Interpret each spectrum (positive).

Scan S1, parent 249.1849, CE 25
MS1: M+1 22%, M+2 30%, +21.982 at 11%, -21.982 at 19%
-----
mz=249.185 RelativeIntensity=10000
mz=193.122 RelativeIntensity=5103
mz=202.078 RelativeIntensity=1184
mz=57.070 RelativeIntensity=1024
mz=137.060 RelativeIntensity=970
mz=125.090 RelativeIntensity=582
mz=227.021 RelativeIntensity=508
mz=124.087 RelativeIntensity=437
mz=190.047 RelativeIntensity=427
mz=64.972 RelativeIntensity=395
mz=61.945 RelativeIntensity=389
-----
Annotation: Tentative composition C16H25O2+. A better scan would help confirm this. (p = 0.89). Retention 23.3 min.
Possible structures for C16H24O2 [M+H]+ (probability): 3',5'-Bis(tert-butyl)-4'-hydroxyacetophenone, CC(=O)c1cc(C(C)(C)C)c(O)c(C(C)(C)C)c1 0.34 | 2,2-dimethyl-6-pentyl-3,4-dihydrochromen-7-ol, CCCCCc1cc2c(cc1O)OC(C)(C)CC2 0.07 | not listed 0.59
Peak formulas, by exact mass: 57.070 C4H9+ | 137.060 C8H9O2+ | 193.122 C12H17O2+ (C4H8 lost) | 249.185 precursor

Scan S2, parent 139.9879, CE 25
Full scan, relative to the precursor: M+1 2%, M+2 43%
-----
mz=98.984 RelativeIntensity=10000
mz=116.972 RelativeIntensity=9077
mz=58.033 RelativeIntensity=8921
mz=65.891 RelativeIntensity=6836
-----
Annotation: Reads as inorganic or metal-containing ion. (p = 0.65). Retention 28.8 min.

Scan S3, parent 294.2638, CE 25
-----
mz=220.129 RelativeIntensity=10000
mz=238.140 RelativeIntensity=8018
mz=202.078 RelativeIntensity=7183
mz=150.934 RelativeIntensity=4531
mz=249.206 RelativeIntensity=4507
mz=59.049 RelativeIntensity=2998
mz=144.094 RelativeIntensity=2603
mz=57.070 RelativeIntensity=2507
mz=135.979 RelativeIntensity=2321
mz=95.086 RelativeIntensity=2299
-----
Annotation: Losses from the precursor: C2H7N to 249.206. Low-mass fragments fit 59.049 C3H7O+, 57.070 C4H9+. The spectrum may be mixed. Retention 18.4 min.

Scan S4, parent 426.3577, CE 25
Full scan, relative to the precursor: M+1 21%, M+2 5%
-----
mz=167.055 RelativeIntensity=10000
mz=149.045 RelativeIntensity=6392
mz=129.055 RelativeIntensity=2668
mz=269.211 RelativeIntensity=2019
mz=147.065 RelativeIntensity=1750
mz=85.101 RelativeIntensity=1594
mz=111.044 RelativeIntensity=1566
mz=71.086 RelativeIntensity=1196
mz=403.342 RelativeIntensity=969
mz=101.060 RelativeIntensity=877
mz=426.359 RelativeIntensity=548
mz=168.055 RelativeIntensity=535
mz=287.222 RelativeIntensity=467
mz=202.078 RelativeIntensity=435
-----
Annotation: Reads as siloxane background ion. (p = 0.95). Retention 38.0 min.

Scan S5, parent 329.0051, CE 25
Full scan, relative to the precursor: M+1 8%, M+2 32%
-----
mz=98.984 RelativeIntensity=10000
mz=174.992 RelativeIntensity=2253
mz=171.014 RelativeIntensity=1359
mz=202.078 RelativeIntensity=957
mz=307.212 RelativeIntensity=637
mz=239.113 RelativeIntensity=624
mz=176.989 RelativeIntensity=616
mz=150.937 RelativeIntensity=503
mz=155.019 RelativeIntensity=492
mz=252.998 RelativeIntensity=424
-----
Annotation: Tentative composition C9H19Cl3O4P+. The selected precursor is its M+2 isotope peak. (p = 0.83). Retention 18.4 min.

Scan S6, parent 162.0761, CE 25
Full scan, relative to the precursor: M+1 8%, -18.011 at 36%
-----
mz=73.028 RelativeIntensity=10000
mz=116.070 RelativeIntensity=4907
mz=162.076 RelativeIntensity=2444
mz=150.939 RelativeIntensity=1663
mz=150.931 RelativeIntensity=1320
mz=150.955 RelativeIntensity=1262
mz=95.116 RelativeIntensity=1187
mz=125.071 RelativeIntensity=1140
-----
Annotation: Ion formula C6H12NO4+; adduct and structure open. A better scan would help confirm this. (p = 0.97). Retention 31.2 min.
Peak formulas, by exact mass: 73.028 C3H5O2+ (C3H7NO2 lost) | 116.070 C5H10NO2+ (CH2O2 lost) | 162.076 precursor

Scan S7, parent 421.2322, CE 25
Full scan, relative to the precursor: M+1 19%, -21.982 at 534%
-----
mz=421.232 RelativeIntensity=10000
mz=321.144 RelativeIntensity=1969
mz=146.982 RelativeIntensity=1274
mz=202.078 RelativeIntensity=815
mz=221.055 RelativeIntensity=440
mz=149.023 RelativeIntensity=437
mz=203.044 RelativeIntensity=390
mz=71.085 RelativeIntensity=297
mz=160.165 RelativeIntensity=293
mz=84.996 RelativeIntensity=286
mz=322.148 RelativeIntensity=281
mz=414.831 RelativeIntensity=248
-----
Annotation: [M+Na]+ of C18H39O7P, probably Tri(butoxyethyl)phosphate, CCCCOCCOP(=O)(OCCOCCCC)OCCOCCCC. Likely class: Organic phosphoric acids and derivatives. (p = 0.75). Retention 24.0 min.
Possible structures for C18H39O7P [M+Na]+ (probability): Tri(butoxyethyl)phosphate, CCCCOCCOP(=O)(OCCOCCCC)OCCOCCCC 0.75 | tris[2-(2-methylpropoxy)ethyl] phosphate, CC(C)COCCOP(=O)(OCCOCC(C)C)OCCOCC(C)C 0.11 | not listed 0.14
Peak formulas, by exact mass: 71.085 C5H11+ | 146.982 C2H5NaO4P+ | 203.044 C6H13NaO4P+ | 221.055 C6H15NaO5P+ | 321.144 C12H27NaO6P+ | 421.232 precursor

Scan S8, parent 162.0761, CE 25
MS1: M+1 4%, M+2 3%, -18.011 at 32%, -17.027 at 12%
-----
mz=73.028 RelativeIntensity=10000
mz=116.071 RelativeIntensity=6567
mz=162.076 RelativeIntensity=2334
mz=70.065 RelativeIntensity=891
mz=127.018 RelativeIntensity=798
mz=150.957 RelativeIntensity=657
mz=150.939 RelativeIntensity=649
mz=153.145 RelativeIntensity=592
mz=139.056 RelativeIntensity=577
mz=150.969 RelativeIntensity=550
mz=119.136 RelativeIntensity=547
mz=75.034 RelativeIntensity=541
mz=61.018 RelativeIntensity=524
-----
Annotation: Tentative composition C6H12NO4+. This spectrum alone may not be enough to confirm it. (p = 0.84). Retention 27.0 min.
Peak formulas, by exact mass: 70.065 C4H8N+ (C2H4O4 lost) | 73.028 C3H5O2+ (C3H7NO2 lost) | 116.071 C5H10NO2+ (CH2O2 lost) | 162.076 precursor

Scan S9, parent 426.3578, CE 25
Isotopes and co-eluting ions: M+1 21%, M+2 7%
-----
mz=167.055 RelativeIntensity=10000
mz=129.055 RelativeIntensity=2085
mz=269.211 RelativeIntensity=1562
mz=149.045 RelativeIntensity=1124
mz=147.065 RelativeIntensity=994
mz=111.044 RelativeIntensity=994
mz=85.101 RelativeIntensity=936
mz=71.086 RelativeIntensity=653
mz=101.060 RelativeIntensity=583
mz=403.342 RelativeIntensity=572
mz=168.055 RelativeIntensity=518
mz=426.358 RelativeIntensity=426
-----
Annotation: Reads as siloxane background ion. (p = 0.95). Retention 38.5 min.

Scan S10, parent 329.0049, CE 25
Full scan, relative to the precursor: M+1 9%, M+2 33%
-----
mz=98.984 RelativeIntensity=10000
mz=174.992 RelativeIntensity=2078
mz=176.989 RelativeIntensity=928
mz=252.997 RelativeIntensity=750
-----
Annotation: Tentative composition C9H19Cl3O4P+. The selected precursor is its M+2 isotope peak. Retention 19.6 min.

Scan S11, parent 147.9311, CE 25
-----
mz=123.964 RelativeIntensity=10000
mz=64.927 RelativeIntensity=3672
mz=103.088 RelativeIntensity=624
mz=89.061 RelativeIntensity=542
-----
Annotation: Reads as inorganic or metal-containing ion. (p = 0.65). Retention 28.6 min.

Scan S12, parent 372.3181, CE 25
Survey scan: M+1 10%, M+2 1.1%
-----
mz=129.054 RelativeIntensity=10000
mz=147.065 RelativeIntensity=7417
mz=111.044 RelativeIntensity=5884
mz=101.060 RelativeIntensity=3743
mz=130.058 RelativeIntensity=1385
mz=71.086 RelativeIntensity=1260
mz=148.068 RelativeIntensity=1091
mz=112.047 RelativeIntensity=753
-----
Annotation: [M+H]+ of C22H42O4, probably Di(2-ethylhexyl) adipate, CCCCC(CC)COC(=O)CCCCC(=O)OCC(CC)CCCC. Likely class: Fatty Acyls. The selected precursor is its M+1 isotope peak. (p = 0.81). Retention 27.5 min.

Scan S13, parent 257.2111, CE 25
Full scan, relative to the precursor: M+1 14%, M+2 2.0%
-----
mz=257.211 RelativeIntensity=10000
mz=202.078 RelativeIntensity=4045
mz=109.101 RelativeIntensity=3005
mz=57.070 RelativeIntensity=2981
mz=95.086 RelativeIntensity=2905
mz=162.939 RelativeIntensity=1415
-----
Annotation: Tentative composition C15H29O3+. (p = 0.60). Retention 22.6 min.
Peak formulas, by exact mass: 57.070 C4H9+ | 95.086 C7H11+ | 109.101 C8H13+ | 257.211 precursor

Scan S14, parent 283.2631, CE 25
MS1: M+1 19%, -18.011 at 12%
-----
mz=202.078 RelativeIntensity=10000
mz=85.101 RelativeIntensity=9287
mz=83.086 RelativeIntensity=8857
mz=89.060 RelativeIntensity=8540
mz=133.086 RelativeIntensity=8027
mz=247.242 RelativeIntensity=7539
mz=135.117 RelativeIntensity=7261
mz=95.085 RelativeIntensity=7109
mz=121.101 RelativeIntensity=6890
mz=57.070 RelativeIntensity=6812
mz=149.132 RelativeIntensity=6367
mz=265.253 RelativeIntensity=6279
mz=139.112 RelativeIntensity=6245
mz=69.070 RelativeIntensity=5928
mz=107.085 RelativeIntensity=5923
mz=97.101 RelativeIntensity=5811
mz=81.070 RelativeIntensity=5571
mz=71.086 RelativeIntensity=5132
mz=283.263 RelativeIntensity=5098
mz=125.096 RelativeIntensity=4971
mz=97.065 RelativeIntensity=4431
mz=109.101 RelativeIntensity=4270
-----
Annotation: Ion C18H35O2+, likely [M+H]+ of C18H34O2; structure open. (p = 0.94). Retention 25.1 min.
Peak formulas, by exact mass: 57.070 C4H9+ | 69.070 C5H9+ | 71.086 C5H11+ | 81.070 C6H9+ | 83.086 C6H11+ | 85.101 C6H13+ | 95.085 C7H11+ | 97.065 C6H9O+ | 97.101 C7H13+ | 107.085 C8H11+ | 109.101 C8H13+ | 121.101 C9H13+ | 125.096 C8H13O+ | 135.117 C10H15+ | 139.112 C9H15O+ | 149.132 C11H17+ | 247.242 C18H31+ (2 H2O lost) | 265.253 C18H33O+ (H2O lost) | 283.263 precursor

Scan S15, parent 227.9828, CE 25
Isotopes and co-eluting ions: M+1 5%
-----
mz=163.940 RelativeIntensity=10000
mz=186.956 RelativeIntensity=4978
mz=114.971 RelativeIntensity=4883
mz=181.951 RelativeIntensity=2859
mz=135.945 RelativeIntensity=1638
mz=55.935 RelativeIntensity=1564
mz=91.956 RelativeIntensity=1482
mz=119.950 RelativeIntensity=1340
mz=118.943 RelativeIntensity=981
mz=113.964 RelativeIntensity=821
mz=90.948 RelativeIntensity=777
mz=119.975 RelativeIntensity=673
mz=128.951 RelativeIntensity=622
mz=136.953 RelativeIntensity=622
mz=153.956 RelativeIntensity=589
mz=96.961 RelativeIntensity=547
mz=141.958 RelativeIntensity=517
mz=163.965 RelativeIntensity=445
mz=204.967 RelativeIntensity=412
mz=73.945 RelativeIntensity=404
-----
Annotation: Reads as inorganic or metal-containing ion. (p = 0.80). Retention 35.1 min.

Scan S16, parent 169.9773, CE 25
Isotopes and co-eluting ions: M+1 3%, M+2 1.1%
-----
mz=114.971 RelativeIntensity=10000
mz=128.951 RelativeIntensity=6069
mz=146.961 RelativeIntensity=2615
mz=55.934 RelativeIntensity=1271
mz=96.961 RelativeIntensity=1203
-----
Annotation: Reads as inorganic or metal-containing ion. (p = 0.80). Retention 37.6 min.

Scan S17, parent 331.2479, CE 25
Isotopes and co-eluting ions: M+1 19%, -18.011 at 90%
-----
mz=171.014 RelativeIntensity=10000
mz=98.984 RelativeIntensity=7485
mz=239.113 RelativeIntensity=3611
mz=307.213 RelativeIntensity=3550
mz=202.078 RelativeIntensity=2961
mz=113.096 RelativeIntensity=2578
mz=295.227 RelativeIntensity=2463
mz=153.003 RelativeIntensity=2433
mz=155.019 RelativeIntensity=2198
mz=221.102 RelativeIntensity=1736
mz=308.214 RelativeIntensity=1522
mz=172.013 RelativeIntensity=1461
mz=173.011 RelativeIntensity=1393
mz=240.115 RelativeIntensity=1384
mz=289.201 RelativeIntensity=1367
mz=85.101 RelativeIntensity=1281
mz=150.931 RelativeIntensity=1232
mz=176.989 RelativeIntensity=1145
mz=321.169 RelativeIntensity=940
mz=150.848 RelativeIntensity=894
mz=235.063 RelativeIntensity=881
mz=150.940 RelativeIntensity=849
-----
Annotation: Losses from the precursor: 2 H2O to 295.227, C3H6 to 289.201. Low-mass fragments fit 113.096 C7H13O+, 85.101 C6H13+. Retention 19.2 min.

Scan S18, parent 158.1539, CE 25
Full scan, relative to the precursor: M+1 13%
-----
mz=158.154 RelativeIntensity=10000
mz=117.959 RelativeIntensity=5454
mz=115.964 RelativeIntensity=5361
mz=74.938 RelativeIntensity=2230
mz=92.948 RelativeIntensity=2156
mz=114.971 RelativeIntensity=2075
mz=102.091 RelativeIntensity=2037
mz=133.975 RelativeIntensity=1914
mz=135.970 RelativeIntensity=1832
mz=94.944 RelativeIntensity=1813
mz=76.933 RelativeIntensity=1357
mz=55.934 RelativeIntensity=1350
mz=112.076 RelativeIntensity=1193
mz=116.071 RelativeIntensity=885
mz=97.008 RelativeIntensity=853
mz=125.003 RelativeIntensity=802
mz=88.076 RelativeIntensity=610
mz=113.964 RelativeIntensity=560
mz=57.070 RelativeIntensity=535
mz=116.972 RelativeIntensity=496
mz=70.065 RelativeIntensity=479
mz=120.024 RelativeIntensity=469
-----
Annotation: Tentative composition C9H20NO+. This spectrum alone may not be enough to confirm it. Much of the strong signal is not assigned to this ion. Retention 17.4 min.

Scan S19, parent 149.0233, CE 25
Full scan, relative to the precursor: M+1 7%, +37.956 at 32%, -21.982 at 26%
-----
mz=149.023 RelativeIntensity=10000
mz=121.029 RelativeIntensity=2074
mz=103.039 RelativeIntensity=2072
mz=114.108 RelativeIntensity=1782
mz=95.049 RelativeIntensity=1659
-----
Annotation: Tentative composition C8H5O3+. Possibly formed in the source. Retention 19.8 min.

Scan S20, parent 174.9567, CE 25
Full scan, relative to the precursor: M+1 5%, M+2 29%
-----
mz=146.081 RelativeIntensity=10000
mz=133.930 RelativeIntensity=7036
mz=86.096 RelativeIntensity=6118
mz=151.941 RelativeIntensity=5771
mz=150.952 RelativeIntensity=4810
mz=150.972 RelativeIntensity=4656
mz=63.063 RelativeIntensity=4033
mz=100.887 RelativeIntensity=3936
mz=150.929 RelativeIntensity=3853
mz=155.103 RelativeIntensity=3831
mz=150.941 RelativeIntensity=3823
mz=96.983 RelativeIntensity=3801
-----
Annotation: Reads as inorganic or metal-containing ion. (p = 0.65). Retention 21.9 min.

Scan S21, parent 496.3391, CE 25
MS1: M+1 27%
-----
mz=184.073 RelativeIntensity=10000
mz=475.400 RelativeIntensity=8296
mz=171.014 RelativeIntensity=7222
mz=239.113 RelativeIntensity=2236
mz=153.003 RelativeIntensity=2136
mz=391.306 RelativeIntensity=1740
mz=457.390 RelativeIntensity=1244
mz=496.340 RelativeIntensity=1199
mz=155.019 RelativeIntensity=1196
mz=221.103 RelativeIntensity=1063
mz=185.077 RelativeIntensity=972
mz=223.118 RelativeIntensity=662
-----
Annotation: Ion formula C24H51NO7P+; adduct and structure open. Retention 22.2 min.

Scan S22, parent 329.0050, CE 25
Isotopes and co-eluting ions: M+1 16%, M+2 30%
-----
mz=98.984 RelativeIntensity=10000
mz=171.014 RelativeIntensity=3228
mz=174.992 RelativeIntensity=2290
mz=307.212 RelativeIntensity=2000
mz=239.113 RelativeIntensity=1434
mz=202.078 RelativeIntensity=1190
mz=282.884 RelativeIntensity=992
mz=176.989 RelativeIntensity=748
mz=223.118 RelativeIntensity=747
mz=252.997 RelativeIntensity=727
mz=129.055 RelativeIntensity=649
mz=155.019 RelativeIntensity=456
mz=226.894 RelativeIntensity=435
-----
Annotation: Tentative composition C9H19Cl3O4P+. The selected precursor is its M+2 isotope peak. Retention 37.2 min.

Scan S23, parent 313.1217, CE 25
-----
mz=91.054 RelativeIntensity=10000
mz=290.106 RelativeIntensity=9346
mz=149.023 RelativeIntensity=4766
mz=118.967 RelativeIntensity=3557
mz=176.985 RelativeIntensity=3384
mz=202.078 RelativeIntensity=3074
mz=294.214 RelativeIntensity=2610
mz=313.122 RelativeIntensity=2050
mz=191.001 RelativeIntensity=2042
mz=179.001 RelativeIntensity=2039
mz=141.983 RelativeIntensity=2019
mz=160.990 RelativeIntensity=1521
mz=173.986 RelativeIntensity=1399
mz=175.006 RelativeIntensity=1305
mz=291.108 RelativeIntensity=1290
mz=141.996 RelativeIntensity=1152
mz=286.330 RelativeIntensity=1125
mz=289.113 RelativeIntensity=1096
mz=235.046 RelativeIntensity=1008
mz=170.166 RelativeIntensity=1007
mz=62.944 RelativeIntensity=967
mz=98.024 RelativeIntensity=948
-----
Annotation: Low-mass fragments fit 98.024 C4H4NO2+, 91.054 C7H7+. Possible markers: 91.054 (benzyl or tropylium). The spectrum may be mixed. Retention 21.9 min.

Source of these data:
Species: Homo sapiens
MS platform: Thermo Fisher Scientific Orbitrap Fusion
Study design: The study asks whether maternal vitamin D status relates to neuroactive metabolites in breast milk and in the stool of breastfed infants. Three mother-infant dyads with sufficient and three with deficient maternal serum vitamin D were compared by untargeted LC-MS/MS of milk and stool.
Extract: methanol
Material: breast milk
Clinical group: maternal vitamin D deficient (25-D <20 ng/mL)
Sample: sample source: Maternal Breast Milk MS Ionization; chromatography: Reversed phase; Phenomenex Luna C18 (100 mm x 1 mm, 3-micron, 100 angstrom Pore)
Project: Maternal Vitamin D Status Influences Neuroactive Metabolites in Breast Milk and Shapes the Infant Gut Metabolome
